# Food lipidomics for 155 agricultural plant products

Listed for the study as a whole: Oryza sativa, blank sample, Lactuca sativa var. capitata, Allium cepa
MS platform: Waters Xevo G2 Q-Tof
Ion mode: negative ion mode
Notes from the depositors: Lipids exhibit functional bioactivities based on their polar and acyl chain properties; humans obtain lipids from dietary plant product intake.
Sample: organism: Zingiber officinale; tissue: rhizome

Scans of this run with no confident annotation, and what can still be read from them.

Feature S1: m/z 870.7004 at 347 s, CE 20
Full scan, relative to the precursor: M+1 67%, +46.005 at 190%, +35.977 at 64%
870.6958 100 C50H96NO10- precursor
466.4225 65 C29H56NO3-
708.6517 16 C44H86NO5-
467.4350 14
113.0235 13 C5H5O3-
101.0251 11 C4H5O3-
179.0568 10 C6H11O6-
411.3873 9
467.4110 9 C29H55O4-
365.3781 7 C25H49O-
Call: A weak lead: HexCer 44:1;O4, C50H97NO10, [M-H]-. (p = 0.67)

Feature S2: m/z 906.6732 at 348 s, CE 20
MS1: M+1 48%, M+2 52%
870.6982 100 C50H96NO10- (loss of HCl)
871.7041 37
906.6713 26 C50H97ClNO10- precursor
466.4178 20 C30H57ClN-
179.0470 17 C7H12ClO3-
101.0246 11 C4H5O3-
467.4314 10
690.6455 7
205.9811 7
872.6905 5
Call: A weak lead: HexCer 44:1;O4, C50H97NO10, [M+Cl]-. Another ion of the same compound would help confirm this. (p = 0.59)

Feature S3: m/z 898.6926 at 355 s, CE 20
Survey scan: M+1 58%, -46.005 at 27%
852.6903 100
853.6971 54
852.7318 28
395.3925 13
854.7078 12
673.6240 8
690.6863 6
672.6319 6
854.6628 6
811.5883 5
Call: Tentative composition C51H97NO9P-.
